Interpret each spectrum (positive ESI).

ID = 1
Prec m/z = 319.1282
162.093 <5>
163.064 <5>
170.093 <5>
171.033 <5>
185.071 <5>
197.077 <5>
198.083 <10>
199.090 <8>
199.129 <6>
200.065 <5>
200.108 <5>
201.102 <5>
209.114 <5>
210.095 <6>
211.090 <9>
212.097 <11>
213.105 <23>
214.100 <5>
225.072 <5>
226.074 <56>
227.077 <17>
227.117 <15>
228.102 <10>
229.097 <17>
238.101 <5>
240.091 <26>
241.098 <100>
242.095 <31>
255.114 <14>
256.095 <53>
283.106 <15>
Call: Composition C16H19N2O5+; not identified further. Another ion of the same compound would help confirm this. Elutes at 197 s.

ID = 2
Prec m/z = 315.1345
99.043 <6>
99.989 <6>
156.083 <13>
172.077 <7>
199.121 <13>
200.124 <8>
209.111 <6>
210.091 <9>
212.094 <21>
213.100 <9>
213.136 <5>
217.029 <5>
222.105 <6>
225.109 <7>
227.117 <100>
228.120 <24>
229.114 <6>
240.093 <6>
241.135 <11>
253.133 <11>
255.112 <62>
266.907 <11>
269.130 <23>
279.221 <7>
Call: Mass differences fit CH2O2 to 269.130, C2H2O3 to 241.135. Ranked ion formulas (unconfirmed): C17H19N2O4+ 0.65. The first would be C17H18N2O4 as [M+H]+. Under C17H19N2O4+: fragments: 255.112 C15H15N2O2+, 253.133 C16H17N2O+, 227.117 C14H15N2O+, 210.091 C14H12NO+. Elutes at 231 s.

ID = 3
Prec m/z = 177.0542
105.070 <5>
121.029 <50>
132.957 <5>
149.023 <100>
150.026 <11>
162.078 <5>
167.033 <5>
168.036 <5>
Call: Ion formula probably C10H9O3+. This spectrum alone may not be enough to confirm it. Elutes at 292 s.
Chance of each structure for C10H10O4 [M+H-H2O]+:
  0.43 Monoethyl phthalate, CCOC(=O)c1ccccc1C(=O)O
  0.57 other
Fragment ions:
  105.070 C8H9+ (C2O3 lost)
  149.023 C8H5O3+ (C2H4 lost)

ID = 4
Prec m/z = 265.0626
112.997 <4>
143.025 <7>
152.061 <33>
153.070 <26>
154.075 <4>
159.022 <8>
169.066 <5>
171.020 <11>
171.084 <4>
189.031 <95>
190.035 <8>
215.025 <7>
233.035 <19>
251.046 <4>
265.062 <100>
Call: [M+H]+ of C13H13O4P, probably methyl diphenyl phosphate, COP(=O)(Oc1ccccc1)Oc1ccccc1. Elutes at 299 s.
Chance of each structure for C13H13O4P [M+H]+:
  0.70 methyl diphenyl phosphate, COP(=O)(Oc1ccccc1)Oc1ccccc1
  0.30 other
Fragment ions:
  152.061 C12H8+•
  153.070 C12H9+
  171.020 C7H8O3P+ (piece *P(=O)(OC)Oc1ccccc1)
  189.031 C7H10O4P+ (piece *OP(=O)(OC)Oc1ccccc1)
  233.035 C12H10O3P+ (CH4O lost)
  265.062 precursor

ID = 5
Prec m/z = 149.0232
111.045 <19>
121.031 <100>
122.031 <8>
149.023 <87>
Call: Composition C8H5O3+; not identified further. This scan alone may not settle the call. Elutes at 379 s.

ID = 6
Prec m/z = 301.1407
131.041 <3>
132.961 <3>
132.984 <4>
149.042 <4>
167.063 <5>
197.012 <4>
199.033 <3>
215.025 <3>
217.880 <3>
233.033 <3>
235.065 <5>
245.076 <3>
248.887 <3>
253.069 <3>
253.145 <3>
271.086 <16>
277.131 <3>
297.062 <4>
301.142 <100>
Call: Composition C16H22NaO4+; not identified further. Another ion of the same compound would help confirm this. Elutes at 380 s.

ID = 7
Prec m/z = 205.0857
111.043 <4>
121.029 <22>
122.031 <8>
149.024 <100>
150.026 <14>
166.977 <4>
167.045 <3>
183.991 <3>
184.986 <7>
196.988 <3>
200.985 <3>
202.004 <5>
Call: Ion C12H13O3+, likely [M+H]+ of C12H12O3; structure open. Elutes at 380 s.
Fragment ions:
  121.029 C7H5O2+ (C5H8O lost)
  149.024 C8H5O3+ (C4H8 lost)

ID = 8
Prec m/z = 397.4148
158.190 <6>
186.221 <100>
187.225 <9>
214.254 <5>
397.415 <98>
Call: [M+H]+ of C25H52N2O; a weak lead is 1,3-didodecylurea, CCCCCCCCCCCCNC(=O)NCCCCCCCCCCCC or something close to it. Likely class: Organic carbonic acids and derivatives. Elutes at 519 s.
Chance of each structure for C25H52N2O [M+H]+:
  0.67 1,3-didodecylurea, CCCCCCCCCCCCNC(=O)NCCCCCCCCCCCC
  0.33 other
Fragment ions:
  158.190 C10H24N+
  186.221 C12H28N+
  214.254 C14H32N+
  397.415 precursor

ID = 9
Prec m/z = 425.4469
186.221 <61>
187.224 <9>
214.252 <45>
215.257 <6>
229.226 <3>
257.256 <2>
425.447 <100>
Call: [M+H]+ of C27H56N2O; probably 1-dodecyl-3-tetradecylurea, CCCCCCCCCCCCCCNC(=O)NCCCCCCCCCCCC or a near isomer. Likely class: Organic carbonic acids and derivatives. Elutes at 543 s.
Chance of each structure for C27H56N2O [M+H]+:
  0.75 1-dodecyl-3-tetradecylurea, CCCCCCCCCCCCCCNC(=O)NCCCCCCCCCCCC
  0.25 other
Fragment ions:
  186.221 C12H28N+
  214.252 C14H32N+
  229.226 C13H29N2O+
  425.447 precursor

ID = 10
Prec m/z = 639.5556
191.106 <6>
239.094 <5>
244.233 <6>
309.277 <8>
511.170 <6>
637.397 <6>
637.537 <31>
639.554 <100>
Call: Ion formula probably C39H75O6+. Elutes at 608 s.

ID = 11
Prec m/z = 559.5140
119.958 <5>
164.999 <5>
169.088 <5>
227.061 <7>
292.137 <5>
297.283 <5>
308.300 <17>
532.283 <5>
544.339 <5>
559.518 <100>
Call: Ion formula probably C34H68N2NaO2+. Another ion of the same compound would help confirm this. Elutes at 622 s.

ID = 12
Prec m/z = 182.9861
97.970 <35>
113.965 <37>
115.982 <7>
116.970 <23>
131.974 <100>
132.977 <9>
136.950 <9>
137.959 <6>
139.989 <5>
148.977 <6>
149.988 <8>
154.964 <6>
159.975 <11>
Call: Likely inorganic or metal-containing ion. Elutes at 818 s.

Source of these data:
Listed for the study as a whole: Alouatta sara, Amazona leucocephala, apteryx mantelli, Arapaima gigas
MS platform: maXis
Method: Kinetex Polar C18, qTOF maXis, positive mode
Extract: methanol, 6x diluted
Dataset: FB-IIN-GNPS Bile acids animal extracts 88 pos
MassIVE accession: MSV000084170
